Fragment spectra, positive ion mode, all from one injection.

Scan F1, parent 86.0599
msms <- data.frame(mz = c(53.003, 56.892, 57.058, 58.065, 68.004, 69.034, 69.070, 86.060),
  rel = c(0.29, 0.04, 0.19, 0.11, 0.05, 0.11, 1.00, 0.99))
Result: Ion C4H8NO+, likely [M+H]+ of C4H7NO; structure open. RT = 5.3 min

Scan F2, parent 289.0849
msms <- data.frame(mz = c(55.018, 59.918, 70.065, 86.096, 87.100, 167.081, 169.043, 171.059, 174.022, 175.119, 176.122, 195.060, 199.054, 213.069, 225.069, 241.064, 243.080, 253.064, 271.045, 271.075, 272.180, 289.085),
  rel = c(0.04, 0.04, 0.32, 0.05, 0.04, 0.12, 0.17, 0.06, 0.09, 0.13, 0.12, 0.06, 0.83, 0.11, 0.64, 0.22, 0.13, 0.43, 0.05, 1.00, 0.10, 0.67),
  ann = c("C3H3O+", NA, "C4H8N+", "C5H12N+", NA, "C8H11N2O2+", "C7H9N2OS+", "C7H11N2OS+", "C6H8NO3S+", NA, NA, NA, "C8H11N2O2S+ loss of C3H6O3", "C9H13N2O2S+ loss of C2H4O3", "C10H13N2O2S+ loss of CH2O2 + H2O", "C10H13N2O3S+ loss of CH4O2", "C10H15N2O3S+ loss of CH2O2", "C11H13N2O3S+ loss of 2 H2O", NA, "C11H15N2O4S+ loss of H2O", NA, "C11H17N2O5S+ precursor"))
Result: Ion C11H17N2O5S+, likely [M+H]+ of C11H16N2O5S; structure open. (p = 0.76). RT = 5.2 min

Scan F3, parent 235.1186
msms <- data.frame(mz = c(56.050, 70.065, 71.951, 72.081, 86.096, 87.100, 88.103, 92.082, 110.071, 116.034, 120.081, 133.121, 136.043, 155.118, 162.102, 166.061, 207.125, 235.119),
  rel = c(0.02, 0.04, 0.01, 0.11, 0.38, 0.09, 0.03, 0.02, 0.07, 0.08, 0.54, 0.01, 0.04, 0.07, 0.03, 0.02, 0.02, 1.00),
  ann = c(NA, "C4H8N+", NA, "C4H10N+", "C5H12N+", NA, NA, NA, "C5H8N3+", NA, "C8H10N+", NA, NA, NA, "C9H12N3+ loss of C2H3NO2", "C7H8N3O2+ loss of C4H7N", NA, "C11H15N4O2+ precursor"))
Result: The ion is C11H15N4O2+. Likely class: Carboxylic acids and derivatives. This scan alone may not settle the call. (p = 0.98). RT = 4.6 min

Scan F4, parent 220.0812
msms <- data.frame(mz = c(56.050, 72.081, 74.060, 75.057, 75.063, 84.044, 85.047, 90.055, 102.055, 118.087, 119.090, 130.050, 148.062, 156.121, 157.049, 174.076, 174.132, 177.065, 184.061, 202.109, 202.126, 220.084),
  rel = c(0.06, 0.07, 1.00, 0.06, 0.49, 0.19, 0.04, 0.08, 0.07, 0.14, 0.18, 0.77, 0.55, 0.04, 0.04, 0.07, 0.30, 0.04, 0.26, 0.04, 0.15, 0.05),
  ann = c("C3H6N+", "C4H10N+", "C3H8NO+", NA, NA, "C4H6NO+", NA, "C3H8NO2+", "C4H8NO2+", "C5H12NO2+", NA, "C5H8NO3+ loss of C3H6O3", NA, NA, NA, "C7H12NO4+ loss of CH2O2", NA, NA, "C8H10NO4+ loss of 2 H2O", NA, NA, "C8H14NO6+ precursor"))
Result: Ion C8H14NO6+, likely [M+H]+ of C8H13NO6; structure open. Likely class: Carboxylic acids and derivatives. (p = 0.83). RT = 4.5 min.
Chance of each structure for C8H13NO6 [M+H]+: N-lactoylglutamic acid, CC(O)C(=O)NC(CCC(=O)O)C(=O)O 15%; O-succinyl-homoserine, NC(CCOC(=O)CCC(=O)O)C(=O)O 12%; 2-(ethoxycarbonylamino)pentanedioic acid, CCOC(=O)NC(CCC(=O)O)C(=O)O 4%; 2-(3-hydroxypropanoylamino)pentanedioic acid, O=C(O)CCC(NC(=O)CCO)C(=O)O (in silico) 3%; other 66%

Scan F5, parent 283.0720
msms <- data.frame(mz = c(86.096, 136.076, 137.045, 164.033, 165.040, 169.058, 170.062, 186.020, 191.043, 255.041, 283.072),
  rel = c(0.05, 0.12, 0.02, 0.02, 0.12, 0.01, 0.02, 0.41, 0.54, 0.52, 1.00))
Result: Precursor loses C2H4 to 255.041. Candidate ion formulas, none certain: C10H16N2NaO4S+ (84% of fragment height). RT = 4.8 min

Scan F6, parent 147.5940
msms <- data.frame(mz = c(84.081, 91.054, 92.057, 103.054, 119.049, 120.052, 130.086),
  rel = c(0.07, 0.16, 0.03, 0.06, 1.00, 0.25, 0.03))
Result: Unassigned. RT = 4.2 min

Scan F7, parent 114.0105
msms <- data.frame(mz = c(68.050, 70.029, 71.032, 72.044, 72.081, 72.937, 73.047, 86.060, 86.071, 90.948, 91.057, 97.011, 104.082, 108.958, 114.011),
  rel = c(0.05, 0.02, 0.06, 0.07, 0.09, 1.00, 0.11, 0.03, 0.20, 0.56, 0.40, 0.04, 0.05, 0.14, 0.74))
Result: The ion is C5H5ClN+. Possibly formed in the source. RT = 4.6 min

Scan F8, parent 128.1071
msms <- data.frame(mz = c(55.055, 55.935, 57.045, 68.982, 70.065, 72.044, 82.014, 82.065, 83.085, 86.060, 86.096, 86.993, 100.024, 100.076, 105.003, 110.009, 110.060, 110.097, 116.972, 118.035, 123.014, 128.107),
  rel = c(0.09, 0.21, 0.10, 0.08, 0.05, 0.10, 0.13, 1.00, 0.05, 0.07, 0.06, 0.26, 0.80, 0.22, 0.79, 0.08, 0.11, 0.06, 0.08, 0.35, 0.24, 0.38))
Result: The ion is C7H14NO+. RT = 5.3 min

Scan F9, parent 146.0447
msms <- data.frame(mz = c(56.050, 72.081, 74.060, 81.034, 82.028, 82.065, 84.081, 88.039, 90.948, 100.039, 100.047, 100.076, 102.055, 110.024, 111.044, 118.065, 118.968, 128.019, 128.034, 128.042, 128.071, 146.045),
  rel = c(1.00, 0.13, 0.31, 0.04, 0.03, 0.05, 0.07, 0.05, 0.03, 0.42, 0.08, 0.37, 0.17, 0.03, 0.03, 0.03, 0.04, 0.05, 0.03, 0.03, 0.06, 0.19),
  ann = c("C3H6N+ loss of C2H2O4", NA, "C3H8NO+ loss of C2O3", NA, NA, NA, NA, "C3H6NO2+ loss of C2H2O2", NA, "C4H6NO2+ loss of CH2O2", NA, NA, "C4H8NO2+ loss of CO2", NA, NA, NA, NA, NA, NA, NA, NA, "C5H8NO4+ precursor"))
Result: Ion C5H8NO4+, likely [M+H]+ of C5H7NO4; structure open. (p = 0.77). RT = 4.5 min.
Chance of each structure for C5H7NO4 [M+H]+: 5-methyl-2-oxo-1,3-oxazolidine-4-carboxylic acid, CC1OC(=O)NC1C(=O)O 15%; [(2S,3R)-2-methyl-4-oxooxetan-3-yl]carbamic acid, CC1OC(=O)C1NC(=O)O 7%; 2-oxo-1,3-oxazinane-4-carboxylic acid, O=C1NC(C(=O)O)CCO1 6%; other 72%

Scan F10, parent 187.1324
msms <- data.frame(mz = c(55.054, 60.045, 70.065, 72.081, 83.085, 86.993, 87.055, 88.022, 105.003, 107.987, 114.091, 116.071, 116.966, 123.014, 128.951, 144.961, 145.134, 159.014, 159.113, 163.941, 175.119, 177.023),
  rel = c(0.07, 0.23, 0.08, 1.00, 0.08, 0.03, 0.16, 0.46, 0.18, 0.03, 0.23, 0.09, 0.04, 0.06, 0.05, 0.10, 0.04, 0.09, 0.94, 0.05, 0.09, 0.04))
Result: Small ions: 159.113 C7H15N2O2+, 116.071 C5H10NO2+, 114.091 C6H12NO+, 83.085 C6H11+, 55.054 C4H7+. RT = 4.2 min

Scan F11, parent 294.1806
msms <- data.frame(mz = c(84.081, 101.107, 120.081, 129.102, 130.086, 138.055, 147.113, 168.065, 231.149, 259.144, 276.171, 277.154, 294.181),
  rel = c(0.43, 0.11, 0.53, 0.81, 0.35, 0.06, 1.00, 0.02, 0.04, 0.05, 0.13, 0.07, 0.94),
  ann = c("C5H10N+", "C5H13N2+", "C8H10N+", "C6H13N2O+", "C6H12NO2+", "C7H8NO2+", "C6H15N2O2+", NA, NA, "C15H19N2O2+ loss of H2O + NH3", "C15H22N3O2+ loss of H2O", "C15H21N2O3+ loss of NH3", "C15H24N3O3+ precursor"))
Result: Tentatively phenylalanyllysine, NCCCCC(NC(=O)C(N)Cc1ccccc1)C(=O)O or a related isomer (C15H23N3O3, [M+H]+). Likely class: Carboxylic acids and derivatives. (p = 0.53). RT = 4.2 min.
Chance of each structure for C15H23N3O3 [M+H]+: phenylalanyllysine, NCCCCC(NC(=O)C(N)Cc1ccccc1)C(=O)O 43%; other 57%

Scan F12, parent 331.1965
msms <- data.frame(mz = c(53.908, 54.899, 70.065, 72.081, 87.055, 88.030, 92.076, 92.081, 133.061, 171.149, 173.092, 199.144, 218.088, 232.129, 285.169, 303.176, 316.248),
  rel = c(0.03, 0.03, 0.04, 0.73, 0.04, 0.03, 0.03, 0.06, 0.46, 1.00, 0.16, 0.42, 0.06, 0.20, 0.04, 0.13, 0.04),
  ann = c(NA, NA, NA, "C4H10N+", "C3H7N2O+", NA, NA, NA, "C4H9N2O3+", "C9H19N2O+", "C7H13N2O3+", "C10H19N2O2+", NA, "C9H18N3O4+ loss of C5H9NO", NA, NA, NA))
Result: Tentatively Val-Val-Asn, CC(C)C(N)C(=O)NC(C(=O)NC(CC(N)=O)C(=O)O)C(C)C or a related isomer (C14H26N4O5, [M+H]+). (p = 0.50). RT = 4.8 min.
Chance of each structure for C14H26N4O5 [M+H]+: Val-Val-Asn, CC(C)C(N)C(=O)NC(C(=O)NC(CC(N)=O)C(=O)O)C(C)C 35%; other 65%

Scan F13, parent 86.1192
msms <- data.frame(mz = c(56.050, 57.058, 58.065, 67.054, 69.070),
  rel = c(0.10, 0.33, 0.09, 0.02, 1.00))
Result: No confident match or formula. RT = 4.3 min

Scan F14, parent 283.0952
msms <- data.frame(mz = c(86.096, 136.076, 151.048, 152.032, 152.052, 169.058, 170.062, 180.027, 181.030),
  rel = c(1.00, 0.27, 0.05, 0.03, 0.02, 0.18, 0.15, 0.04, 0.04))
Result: Small ions: 136.076 C8H10NO+, 86.096 C5H12N+. RT = 4.6 min

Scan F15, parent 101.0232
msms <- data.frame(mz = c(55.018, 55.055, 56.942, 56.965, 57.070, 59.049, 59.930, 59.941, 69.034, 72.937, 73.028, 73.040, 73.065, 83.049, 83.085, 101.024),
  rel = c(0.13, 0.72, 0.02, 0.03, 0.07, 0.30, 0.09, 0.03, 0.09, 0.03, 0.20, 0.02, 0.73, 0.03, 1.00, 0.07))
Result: Ion formula probably C4H5O3+. Much of the strong signal is not assigned to this ion. RT = 5.4 min

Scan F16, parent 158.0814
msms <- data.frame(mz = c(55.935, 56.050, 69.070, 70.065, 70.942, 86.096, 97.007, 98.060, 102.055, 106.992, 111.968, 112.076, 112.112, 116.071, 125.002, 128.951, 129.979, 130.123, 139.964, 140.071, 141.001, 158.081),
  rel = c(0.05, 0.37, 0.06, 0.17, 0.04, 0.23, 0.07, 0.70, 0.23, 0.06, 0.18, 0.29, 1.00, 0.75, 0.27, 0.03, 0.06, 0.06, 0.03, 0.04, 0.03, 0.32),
  ann = c(NA, "C3H6N+", "C5H9+ loss of C2H3NO3", "C4H8N+ loss of C3H4O3", NA, "C5H12N+ loss of C2O3", NA, "C5H8NO+ loss of C2H4O2", "C4H8NO2+ loss of C3H4O", NA, NA, "C6H10NO+ loss of CH2O2", NA, "C5H10NO2+ loss of C2H2O", NA, NA, NA, NA, NA, "C7H10NO2+ loss of H2O", NA, "C7H12NO3+ precursor"))
Result: The ion is C7H12NO3+. (p = 1.00). RT = 5.2 min.
Chance of each structure for C7H11NO3 [M+H]+: N-acetylproline, CC(=O)N1CCCC1C(=O)O 15%; 1-acetylpyrrolidine-3-carboxylic acid, CC(=O)N1CCC(C(=O)O)C1 5%; other 80%

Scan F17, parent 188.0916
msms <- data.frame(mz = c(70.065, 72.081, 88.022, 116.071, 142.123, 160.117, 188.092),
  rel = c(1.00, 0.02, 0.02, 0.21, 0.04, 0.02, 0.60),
  ann = c("C4H8N+", NA, NA, "C5H10NO2+ loss of C3H4O2", NA, NA, "C8H14NO4+ precursor"))
Result: Ion C8H14NO4+, likely [M+H]+ of C8H13NO4; structure open. (p = 0.78). RT = 5.4 min.
Chance of each structure for C8H13NO4 [M+H]+: 2-[(2S)-pyrrolidine-2-carbonyl]oxypropanoic acid, CC(OC(=O)C1CCCN1)C(=O)O 14%; other 86%

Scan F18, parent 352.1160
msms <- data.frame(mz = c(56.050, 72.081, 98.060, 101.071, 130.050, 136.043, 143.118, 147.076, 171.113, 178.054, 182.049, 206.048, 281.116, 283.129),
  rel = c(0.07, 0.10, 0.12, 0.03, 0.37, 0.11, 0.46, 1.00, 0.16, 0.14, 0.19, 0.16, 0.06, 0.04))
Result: Small ions: 171.113 C8H15N2O2+, 147.076 C5H11N2O3+, 143.118 C7H15N2O+, 130.050 C5H8NO3+, 98.060 C5H8NO+, 72.081 C4H10N+, 56.050 C3H6N+. RT = 5.2 min

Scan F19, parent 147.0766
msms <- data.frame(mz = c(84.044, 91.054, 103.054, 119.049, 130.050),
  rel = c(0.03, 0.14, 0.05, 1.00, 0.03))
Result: The ion is C5H11N2O3+. Much of the strong signal is not assigned to this ion. RT = 4.4 min

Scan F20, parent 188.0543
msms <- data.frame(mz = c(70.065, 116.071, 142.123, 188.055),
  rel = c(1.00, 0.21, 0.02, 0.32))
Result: Small ions: 116.071 C5H10NO2+, 70.065 C4H8N+. RT = 5.3 min

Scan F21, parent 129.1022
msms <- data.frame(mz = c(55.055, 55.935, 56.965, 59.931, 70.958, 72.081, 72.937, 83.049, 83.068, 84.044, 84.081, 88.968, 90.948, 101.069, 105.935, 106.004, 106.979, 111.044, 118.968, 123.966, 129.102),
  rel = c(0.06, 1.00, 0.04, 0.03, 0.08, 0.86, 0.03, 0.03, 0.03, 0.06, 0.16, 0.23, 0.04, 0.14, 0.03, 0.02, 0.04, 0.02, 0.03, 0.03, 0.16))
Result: The ion is C6H13N2O+. Possibly formed in the source. RT = 4.3 min

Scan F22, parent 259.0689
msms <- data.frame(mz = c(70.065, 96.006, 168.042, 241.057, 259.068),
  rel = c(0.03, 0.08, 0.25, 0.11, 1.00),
  ann = c("C4H8N+", "C2H3NNaO2+", "C9H7NNaO+ loss of C2H5NO3", NA, "C11H12N2NaO4+ precursor"))
Result: Ion C11H12N2NaO4+, likely [M+Na]+ of C11H12N2O4; structure open. (p = 0.72). RT = 4.9 min.
Chance of each structure for C11H12N2O4 [M+Na]+: 1-hydroperoxy-tryptophan, NC(Cc1cn(OO)c2ccccc12)C(=O)O 37%; 2-amino-3-[(3S)-3-hydroperoxyindol-3-yl]propanoic acid, NC(CC1(OO)C=Nc2ccccc21)C(=O)O 8%; O=C(O)C1CC2(OO)c3ccccc3NC2N1 5%; other 50%

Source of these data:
Organism or sample type: Homo sapiens
Sample: material: vaginal fluid; method: LC-MS/MS positive, data-dependent MS2 setting IE1
Project: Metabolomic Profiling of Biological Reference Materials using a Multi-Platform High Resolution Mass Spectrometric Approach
